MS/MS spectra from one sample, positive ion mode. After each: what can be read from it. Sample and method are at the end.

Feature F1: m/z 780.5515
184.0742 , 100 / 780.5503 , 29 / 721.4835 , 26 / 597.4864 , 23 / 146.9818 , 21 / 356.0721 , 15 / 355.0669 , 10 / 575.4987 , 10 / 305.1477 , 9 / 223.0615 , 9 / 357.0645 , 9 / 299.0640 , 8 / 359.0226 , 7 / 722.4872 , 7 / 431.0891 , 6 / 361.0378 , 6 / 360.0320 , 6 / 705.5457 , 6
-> Probably PC 36:5, C44H78NO8P, as [M+H]+. Confidence 0.83. Elutes at 10.7 min.
Assigned peaks: 305.1477: C14H26O5P+; 721.4835: C41H70O8P+; 780.5503: C44H79NO8P+ precursor

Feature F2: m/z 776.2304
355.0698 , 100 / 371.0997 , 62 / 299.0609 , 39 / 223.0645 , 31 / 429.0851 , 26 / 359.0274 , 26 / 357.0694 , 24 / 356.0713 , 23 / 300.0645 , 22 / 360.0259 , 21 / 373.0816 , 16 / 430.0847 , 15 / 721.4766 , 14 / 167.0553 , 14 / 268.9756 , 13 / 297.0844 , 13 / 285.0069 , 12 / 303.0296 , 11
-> Likely siloxane background ion. Confidence 0.95. Elutes at 10.7 min.

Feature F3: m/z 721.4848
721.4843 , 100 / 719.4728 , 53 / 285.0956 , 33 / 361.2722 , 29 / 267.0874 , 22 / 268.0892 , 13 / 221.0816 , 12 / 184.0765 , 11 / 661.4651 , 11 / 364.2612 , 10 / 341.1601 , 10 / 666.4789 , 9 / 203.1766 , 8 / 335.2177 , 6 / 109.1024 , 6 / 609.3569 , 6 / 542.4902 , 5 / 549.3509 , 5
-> Losses from the precursor: C2H4O2 to 661.4651. Low-mass fragments fit 109.1024 C8H13+. Elutes at 10.8 min.

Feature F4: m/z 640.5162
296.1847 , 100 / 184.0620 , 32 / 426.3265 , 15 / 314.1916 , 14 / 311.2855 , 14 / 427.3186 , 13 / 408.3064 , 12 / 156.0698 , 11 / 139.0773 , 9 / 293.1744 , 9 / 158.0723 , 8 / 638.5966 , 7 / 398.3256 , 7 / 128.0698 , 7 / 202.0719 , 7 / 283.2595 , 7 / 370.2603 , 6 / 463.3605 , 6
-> Best ion formula, uncertain: C37H70NO7+. The call may need more than this one scan. Confidence 0.66. Elutes at 10.8 min.
Assigned peaks: 128.0698: C6H10NO2+; 202.0719: C8H12NO5+; 293.1744: C17H25O4+; 296.1847: C16H26NO4+; 370.2603: C20H36NO5+; 398.3256: C23H44NO4+; 463.3605: C25H51O7+

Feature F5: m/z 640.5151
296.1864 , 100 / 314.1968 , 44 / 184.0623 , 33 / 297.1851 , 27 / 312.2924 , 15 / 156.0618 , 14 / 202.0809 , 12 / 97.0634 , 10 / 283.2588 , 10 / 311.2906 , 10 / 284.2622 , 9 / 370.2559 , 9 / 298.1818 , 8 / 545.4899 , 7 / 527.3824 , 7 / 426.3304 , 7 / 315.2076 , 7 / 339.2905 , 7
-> Best ion formula, uncertain: C37H70NO7+. Confidence 0.60. Elutes at 10.9 min.
Assigned peaks: 97.0634: C6H9O+; 296.1864: C16H26NO4+; 297.1851: C20H25O2+; 298.1818: C19H24NO2+; 314.1968: C16H28NO5+; 315.2076: C24H27+; 339.2905: C21H39O3+; 370.2559: C20H36NO5+; 545.4899: C36H65O3+

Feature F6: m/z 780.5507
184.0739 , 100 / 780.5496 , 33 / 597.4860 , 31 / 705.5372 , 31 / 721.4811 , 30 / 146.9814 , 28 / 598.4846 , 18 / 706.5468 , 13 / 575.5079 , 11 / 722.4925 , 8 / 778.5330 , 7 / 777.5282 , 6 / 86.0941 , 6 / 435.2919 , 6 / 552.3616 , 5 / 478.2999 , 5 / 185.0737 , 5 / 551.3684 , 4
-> Best ion formula, uncertain: C42H80NNaO8P+. Confidence 0.62. Elutes at 10.9 min.
Assigned peaks: 146.9814: C2H5NaO4P+; 706.5468: C40H78NNaO5P+; 721.4811: C39H71NaO8P+; 780.5496: C42H80NNaO8P+ precursor

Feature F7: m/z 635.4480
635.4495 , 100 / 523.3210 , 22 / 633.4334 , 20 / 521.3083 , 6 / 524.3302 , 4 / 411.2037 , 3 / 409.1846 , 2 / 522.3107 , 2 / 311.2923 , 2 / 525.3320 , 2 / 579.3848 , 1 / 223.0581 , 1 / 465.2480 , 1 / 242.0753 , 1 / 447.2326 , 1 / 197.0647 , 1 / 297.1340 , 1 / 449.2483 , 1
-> Ranked ion formulas (unconfirmed): C37H63O8+ 0.33. Elutes at 10.9 min.

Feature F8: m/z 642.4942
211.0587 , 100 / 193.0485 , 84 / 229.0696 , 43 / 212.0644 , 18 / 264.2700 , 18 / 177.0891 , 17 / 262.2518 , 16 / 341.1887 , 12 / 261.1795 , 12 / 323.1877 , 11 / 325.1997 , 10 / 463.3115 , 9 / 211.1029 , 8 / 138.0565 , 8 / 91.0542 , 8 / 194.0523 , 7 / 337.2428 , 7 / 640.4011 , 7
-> Best ion formula, uncertain: C36H68NO8+. The call may need more than this one scan. Confidence 0.50. Elutes at 11.1 min.
Assigned peaks: 91.0542: C7H7+; 177.0891: C11H13O2+; 193.0485: C10H9O4+; 211.0587: C10H11O5+; 229.0696: C10H13O6+; 262.2518: C18H32N+; 264.2700: C18H34N+; 325.1997: C18H29O5+

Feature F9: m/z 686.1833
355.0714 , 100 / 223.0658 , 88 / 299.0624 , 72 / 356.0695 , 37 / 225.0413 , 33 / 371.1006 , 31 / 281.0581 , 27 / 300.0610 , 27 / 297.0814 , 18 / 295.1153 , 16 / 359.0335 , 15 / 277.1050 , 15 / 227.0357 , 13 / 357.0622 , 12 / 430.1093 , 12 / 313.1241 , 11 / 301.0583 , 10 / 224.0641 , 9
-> Likely siloxane background ion. This scan alone may not settle the call. Confidence 0.93. Elutes at 11.1 min.

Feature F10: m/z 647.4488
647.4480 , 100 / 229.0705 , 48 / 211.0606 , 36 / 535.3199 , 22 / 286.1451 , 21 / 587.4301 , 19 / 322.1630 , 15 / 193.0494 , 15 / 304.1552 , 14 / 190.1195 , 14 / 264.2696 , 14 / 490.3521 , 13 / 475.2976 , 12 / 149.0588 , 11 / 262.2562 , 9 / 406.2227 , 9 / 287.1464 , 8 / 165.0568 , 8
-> C36H64NaO8+; most likely C36H64O8 as [M+Na]+. No structure assigned. This scan alone may not settle the call. Confidence 0.79. Elutes at 11.1 min.
Assigned peaks: 149.0588: C9H9O2+; 193.0494: C10H9O4+; 211.0606: C10H11O5+; 229.0705: C10H13O6+; 475.2976: C26H44NaO6+; 535.3199: C28H48NaO8+; 647.4480: C36H64NaO8+ precursor

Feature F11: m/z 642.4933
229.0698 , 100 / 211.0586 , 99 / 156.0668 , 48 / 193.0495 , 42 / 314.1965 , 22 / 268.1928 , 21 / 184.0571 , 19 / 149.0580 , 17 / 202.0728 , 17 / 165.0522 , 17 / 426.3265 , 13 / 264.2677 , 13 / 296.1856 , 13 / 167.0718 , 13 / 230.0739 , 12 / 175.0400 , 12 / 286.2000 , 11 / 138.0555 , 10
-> Best ion formula, uncertain: C36H68NO8+. The call may need more than this one scan. Confidence 0.51. Elutes at 11.1 min.
Assigned peaks: 149.0580: C9H9O2+; 175.0400: C10H7O3+; 193.0495: C10H9O4+; 211.0586: C10H11O5+; 229.0698: C10H13O6+; 264.2677: C18H34N+; 286.2000: C15H28NO4+; 296.1856: C16H26NO4+; 314.1965: C16H28NO5+

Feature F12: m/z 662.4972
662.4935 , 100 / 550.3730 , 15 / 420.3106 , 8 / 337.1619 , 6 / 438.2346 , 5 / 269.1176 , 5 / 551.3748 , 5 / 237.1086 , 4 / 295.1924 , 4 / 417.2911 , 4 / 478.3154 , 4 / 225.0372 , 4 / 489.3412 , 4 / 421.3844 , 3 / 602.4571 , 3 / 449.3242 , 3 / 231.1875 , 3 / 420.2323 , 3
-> C37H69NNaO7+; most likely C37H69NO7 as [M+Na]+. No structure assigned. Another ion of the same compound would help confirm this. Confidence 0.84. Elutes at 11.1 min.
Assigned peaks: 237.1086: C11H18NaO4+; 269.1176: C17H17O3+; 420.2323: C21H35NNaO6+; 478.3154: C25H45NNaO6+; 550.3730: C29H53NNaO7+; 662.4935: C37H69NNaO7+ precursor

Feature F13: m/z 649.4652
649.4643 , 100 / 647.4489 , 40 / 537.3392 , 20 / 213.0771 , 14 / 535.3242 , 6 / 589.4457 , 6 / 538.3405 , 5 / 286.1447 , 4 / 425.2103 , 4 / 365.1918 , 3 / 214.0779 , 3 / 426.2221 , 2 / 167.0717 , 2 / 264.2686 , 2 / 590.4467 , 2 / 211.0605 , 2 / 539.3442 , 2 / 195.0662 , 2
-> Best ion formula, uncertain: C36H66NaO8+. Another ion of the same compound would help confirm this. Confidence 0.53. Elutes at 11.2 min.
Assigned peaks: 195.0662: C10H11O4+; 211.0605: C10H11O5+; 213.0771: C10H13O5+; 365.1918: C18H30NaO6+; 425.2103: C20H34NaO8+; 535.3242: C28H48NaO8+; 537.3392: C28H50NaO8+; 649.4643: C36H66NaO8+ precursor

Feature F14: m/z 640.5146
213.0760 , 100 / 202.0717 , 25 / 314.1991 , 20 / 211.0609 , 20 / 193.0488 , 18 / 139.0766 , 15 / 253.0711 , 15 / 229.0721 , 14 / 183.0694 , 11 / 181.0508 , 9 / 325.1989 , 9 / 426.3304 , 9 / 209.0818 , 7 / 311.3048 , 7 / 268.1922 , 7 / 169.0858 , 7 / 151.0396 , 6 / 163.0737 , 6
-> C37H70NO7+; most likely C37H69NO7 as [M+H]+. No structure assigned. This scan alone may not settle the call. Confidence 0.84. Elutes at 11.2 min.
Assigned peaks: 151.0396: C8H7O3+; 163.0737: C10H11O2+; 169.0858: C9H13O3+; 193.0488: C10H9O4+; 202.0717: C8H12NO5+; 209.0818: C11H13O4+; 211.0609: C10H11O5+; 213.0760: C10H13O5+; 253.0711: C12H13O6+; 268.1922: C15H26NO3+; 325.1989: C18H29O5+

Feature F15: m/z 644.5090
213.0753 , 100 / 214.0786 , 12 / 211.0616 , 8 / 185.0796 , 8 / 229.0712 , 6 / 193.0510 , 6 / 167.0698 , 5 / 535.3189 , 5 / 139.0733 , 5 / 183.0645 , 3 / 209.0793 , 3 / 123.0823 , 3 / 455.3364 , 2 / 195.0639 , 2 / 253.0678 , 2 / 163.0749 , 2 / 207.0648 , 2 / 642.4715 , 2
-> C36H70NO8+; most likely C36H66O8 as [M+NH4]+. No structure assigned. Confidence 0.74. Elutes at 11.2 min.
Assigned peaks: 167.0698: C9H11O3+; 185.0796: C9H13O4+; 213.0753: C10H13O5+; 229.0712: C10H13O6+

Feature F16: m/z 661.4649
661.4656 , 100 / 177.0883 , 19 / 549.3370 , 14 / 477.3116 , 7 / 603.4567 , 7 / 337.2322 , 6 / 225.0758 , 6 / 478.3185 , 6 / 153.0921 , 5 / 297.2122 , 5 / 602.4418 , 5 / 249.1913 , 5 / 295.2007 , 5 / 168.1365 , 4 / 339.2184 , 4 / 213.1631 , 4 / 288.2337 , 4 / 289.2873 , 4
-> Low-mass fragments fit 153.0921 C9H13O2+. Elutes at 11.2 min.

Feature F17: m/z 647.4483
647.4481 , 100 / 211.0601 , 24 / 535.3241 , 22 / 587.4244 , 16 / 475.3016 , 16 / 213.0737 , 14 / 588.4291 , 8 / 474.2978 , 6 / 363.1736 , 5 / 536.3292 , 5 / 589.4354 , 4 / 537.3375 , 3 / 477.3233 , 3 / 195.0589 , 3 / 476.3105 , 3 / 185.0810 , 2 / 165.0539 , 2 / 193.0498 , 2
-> C36H64NaO8+; most likely C36H64O8 as [M+Na]+. No structure assigned. This scan alone may not settle the call. Confidence 0.81. Elutes at 11.3 min.
Assigned peaks: 165.0539: C9H9O3+; 185.0810: C9H13O4+; 193.0498: C10H9O4+; 211.0601: C10H11O5+; 363.1736: C18H28NaO6+; 475.3016: C26H44NaO6+; 477.3233: C28H45O6+; 535.3241: C28H48NaO8+; 587.4244: C34H60NaO6+; 647.4481: C36H64NaO8+ precursor

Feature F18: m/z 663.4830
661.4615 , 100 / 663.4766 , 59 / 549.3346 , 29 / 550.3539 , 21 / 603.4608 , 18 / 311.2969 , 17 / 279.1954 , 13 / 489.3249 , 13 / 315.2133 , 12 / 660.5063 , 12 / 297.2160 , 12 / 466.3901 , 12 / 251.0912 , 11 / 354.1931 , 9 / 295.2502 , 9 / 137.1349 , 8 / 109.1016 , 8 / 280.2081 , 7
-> Losses from the precursor: C2H4O2 to 603.4608. Low-mass fragments fit 109.1016 C8H13+. Elutes at 11.4 min.

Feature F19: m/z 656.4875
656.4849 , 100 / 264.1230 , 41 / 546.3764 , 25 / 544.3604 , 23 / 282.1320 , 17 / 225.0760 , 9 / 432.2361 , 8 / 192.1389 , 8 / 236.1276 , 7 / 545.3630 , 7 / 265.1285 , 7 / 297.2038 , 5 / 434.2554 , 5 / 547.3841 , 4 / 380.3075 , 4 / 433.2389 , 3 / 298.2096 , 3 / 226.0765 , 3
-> Ranked ion formulas (unconfirmed): C40H66NO6+ 0.55. Under C40H66NO6+: assigned ions: 546.3764 C32H52NO6+, 544.3604 C32H50NO6+, 434.2554 C24H36NO6+, 432.2361 C24H34NO6+, 297.2038 C17H29O4+, 282.1320 C14H20NO5+, 264.1230 C14H18NO4+, 236.1276 C13H18NO3+, 225.0760 C11H13O5+, 192.1389 C12H18NO+. Elutes at 11.4 min.

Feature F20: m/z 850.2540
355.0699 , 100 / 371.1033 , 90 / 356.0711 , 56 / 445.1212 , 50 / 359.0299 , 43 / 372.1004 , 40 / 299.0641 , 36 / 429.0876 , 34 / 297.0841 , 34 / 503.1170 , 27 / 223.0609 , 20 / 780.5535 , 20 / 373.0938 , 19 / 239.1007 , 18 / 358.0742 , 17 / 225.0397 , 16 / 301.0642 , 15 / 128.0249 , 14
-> Likely siloxane background ion. This scan alone may not settle the call. Confidence 0.93. Elutes at 11.5 min.

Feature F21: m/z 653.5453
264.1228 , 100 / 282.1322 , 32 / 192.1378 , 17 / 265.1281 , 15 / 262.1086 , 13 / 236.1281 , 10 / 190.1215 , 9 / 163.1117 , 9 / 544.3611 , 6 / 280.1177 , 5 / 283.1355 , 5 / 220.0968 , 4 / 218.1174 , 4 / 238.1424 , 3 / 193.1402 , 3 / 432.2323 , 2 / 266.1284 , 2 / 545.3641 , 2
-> Ranked ion formulas (unconfirmed): C38H73N2O6+ 0.09. Elutes at 11.5 min.

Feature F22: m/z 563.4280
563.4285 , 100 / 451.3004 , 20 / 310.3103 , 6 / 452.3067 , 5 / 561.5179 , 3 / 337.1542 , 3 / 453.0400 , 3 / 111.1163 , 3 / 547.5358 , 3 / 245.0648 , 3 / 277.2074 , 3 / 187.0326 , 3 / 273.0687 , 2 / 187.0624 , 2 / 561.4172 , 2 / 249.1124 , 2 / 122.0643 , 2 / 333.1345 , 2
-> Best ion formula, uncertain: C32H60NaO6+. Elutes at 11.5 min.

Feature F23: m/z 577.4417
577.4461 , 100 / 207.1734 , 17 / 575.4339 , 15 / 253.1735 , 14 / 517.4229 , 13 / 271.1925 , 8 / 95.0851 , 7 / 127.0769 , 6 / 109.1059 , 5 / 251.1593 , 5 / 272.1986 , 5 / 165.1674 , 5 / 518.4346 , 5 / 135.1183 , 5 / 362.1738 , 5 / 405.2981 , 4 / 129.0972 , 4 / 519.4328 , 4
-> Best ion formula, uncertain: C35H61O6+. This scan alone may not settle the call. Elutes at 11.5 min.

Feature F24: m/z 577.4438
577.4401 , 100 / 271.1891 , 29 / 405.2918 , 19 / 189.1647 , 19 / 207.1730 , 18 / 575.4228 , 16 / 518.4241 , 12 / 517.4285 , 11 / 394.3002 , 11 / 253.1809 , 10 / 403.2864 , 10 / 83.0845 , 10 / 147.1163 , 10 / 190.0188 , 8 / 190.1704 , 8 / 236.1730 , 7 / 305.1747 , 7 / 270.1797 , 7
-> Best ion formula, uncertain: C35H61O6+. This scan alone may not settle the call. Elutes at 11.6 min.

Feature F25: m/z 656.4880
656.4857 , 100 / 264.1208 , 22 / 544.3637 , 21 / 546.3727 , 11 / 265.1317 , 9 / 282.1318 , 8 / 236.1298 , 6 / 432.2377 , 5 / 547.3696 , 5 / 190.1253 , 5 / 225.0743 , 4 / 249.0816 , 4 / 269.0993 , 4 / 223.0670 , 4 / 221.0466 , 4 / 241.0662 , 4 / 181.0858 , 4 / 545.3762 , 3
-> Ranked ion formulas (unconfirmed): C37H70NO6S+ 0.20. Elutes at 11.6 min.

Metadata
Sample origin: Homo sapiens
Instrument: maXis
Run details: clinical group: cystic fibrosis; material: sputum; method: Bruker maXis Impact II, C18 reversed-phase LC-MS/MS; extract: ethyl acetate and methanol
Project: Longitudinal CF Sputum Samples
Tags: Cystic Fibrosis
Accession: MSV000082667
